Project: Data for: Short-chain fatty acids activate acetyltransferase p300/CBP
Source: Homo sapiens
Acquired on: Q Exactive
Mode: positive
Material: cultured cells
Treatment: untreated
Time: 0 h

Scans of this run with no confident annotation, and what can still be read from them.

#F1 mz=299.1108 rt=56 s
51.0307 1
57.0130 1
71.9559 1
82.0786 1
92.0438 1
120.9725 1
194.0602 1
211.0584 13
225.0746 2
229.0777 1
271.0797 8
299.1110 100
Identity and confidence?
Likely Triethyl citrate, CCOC(=O)CC(O)(CC(=O)OCC)C(=O)OCC (C12H20O7, [M+Na]+). Likely class: Carboxylic acids and derivatives. Estimated probability 0.90.
Chance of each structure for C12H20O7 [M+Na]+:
- Triethyl citrate, CCOC(=O)CC(O)(CC(=O)OCC)C(=O)OCC, p=0.90
- something else, p=0.10
Peak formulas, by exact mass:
- 299.1110 C12H20NaO7+ precursor
- 271.0797 C10H16NaO7+
- 225.0746 C9H14NaO5+
- 211.0584 C8H12NaO5+

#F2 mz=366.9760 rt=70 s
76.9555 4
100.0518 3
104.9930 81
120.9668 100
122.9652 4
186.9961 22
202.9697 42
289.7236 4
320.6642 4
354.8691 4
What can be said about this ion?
Likely salt cluster ion: C6H12O10PNa4+. Estimated probability 0.93.

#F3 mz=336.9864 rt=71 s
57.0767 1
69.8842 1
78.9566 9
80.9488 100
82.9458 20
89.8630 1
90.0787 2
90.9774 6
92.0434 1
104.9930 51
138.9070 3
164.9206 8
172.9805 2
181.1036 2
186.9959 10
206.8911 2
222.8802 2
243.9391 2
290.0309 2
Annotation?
Reads as inorganic or metal-containing ion. Estimated probability 0.80.

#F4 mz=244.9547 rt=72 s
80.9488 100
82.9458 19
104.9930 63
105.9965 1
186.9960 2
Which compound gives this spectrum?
Reads as inorganic or metal-containing ion. Estimated probability 0.80.

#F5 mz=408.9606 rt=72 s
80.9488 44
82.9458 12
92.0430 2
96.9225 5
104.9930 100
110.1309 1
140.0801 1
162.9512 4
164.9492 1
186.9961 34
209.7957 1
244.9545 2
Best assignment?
Likely salt cluster ion: C8H12O8ClNa6+. Estimated probability 0.95.

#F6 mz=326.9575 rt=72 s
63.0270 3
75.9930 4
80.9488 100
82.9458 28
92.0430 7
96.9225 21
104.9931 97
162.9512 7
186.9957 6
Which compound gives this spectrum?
Likely salt cluster ion: C6H9O6ClNa5+. Estimated probability 0.94.

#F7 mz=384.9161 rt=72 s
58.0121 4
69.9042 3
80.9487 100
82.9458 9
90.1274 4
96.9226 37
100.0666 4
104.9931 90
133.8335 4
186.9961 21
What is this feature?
Likely salt cluster ion: C6H9O6Cl2Na6+. Estimated probability 0.95.

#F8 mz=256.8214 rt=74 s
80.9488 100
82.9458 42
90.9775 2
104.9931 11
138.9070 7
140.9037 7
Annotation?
Reads as inorganic or metal-containing ion. Estimated probability 0.80.

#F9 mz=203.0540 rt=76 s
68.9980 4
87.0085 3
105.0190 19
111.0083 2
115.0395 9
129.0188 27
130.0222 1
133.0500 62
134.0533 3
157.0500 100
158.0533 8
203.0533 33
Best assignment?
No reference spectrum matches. No confident formula. Small ions: 157.0500 C7H9O4+, 133.0500 C5H9O4+, 129.0188 C5H5O4+, 115.0395 C5H7O3+, 105.0190 C3H5O4+.

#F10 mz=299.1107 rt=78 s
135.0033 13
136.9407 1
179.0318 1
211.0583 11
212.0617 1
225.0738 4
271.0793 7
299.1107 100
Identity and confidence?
Ion formula C12H20NaO7+; adduct and structure open. Likely class: Carboxylic acids and derivatives. Estimated probability 0.98.
Peak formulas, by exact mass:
- 299.1107 C12H20NaO7+ precursor
- 271.0793 C10H16NaO7+
- 225.0738 C9H14NaO5+
- 211.0583 C8H12NaO5+
- 179.0318 C7H8NaO4+

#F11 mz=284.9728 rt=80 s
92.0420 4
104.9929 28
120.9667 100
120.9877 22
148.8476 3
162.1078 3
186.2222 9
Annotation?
Reads as inorganic or metal-containing ion. Estimated probability 0.80.

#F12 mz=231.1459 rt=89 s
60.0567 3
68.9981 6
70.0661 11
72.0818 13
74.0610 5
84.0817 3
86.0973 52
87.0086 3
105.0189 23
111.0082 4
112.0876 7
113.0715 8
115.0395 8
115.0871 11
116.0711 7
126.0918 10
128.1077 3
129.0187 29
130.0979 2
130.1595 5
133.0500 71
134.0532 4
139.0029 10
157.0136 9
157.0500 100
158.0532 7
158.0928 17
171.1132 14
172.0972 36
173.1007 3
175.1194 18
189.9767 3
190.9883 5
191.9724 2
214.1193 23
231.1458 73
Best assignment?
C9H19N4O3+; most likely C9H18N4O3 as [M+H]+. No structure assigned.

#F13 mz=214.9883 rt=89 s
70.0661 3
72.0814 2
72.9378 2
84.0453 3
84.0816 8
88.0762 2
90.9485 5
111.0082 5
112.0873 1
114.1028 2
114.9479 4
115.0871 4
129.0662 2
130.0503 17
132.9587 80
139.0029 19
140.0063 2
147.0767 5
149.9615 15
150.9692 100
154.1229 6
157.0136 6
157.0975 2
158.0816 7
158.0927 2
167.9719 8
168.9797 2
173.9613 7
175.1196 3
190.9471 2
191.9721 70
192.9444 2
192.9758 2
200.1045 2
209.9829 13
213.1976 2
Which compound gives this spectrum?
Likely iron adduct ion: FeC6H9NO4+. Estimated probability 0.81.

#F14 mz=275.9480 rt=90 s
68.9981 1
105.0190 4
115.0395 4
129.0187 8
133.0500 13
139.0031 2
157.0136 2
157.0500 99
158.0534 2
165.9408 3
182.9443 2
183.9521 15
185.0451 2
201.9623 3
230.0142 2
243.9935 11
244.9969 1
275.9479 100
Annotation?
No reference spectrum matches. No confident formula.

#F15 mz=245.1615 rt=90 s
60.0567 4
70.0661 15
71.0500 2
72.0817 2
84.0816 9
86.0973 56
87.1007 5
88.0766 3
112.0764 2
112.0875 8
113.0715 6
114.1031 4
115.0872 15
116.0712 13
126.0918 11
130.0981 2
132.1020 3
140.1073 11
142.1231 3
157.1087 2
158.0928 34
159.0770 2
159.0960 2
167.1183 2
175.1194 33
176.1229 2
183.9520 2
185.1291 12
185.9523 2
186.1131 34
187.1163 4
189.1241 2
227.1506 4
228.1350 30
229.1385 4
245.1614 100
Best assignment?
[M+H]+ of C10H20N4O3; a weak lead is C4:0 N-Acyl Arginine, CCCC(=O)NC(CCCNC(=N)N)C(=O)O or something close to it. This structure is predicted, not taken from a compound database. Likely class: Carboxylic acids and derivatives. Estimated probability 0.56.
Chance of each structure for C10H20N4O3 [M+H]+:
- C4:0 N-Acyl Arginine, CCCC(=O)NC(CCCNC(=N)N)C(=O)O (in silico), p=0.56
- something else, p=0.44
Peak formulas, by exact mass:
- 245.1614 C10H21N4O3+ precursor
- 228.1350 C10H18N3O3+
- 227.1506 C10H19N4O2+
- 186.1131 C9H16NO3+
- 185.1291 C9H17N2O2+
- 175.1194 C6H15N4O2+
- 158.0928 C6H12N3O2+
- 142.1231 C8H16NO+
- 140.1073 C8H14NO+
- 132.1020 C6H14NO2+
- 126.0918 C7H12NO+
- 116.0712 C5H10NO2+
- 115.0872 C5H11N2O+
- 114.1031 C5H12N3+
- 113.0715 C5H9N2O+
- 112.0875 C5H10N3+
- 88.0766 C4H10NO+
- 86.0973 C5H12N+
- 84.0816 C5H10N+
- 71.0500 C4H7O+
- 70.0661 C4H8N+

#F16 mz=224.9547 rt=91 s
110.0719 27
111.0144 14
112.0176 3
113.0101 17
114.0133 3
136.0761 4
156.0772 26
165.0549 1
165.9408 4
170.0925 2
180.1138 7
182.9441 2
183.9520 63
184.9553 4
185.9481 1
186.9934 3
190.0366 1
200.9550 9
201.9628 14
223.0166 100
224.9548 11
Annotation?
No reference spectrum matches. No confident formula.
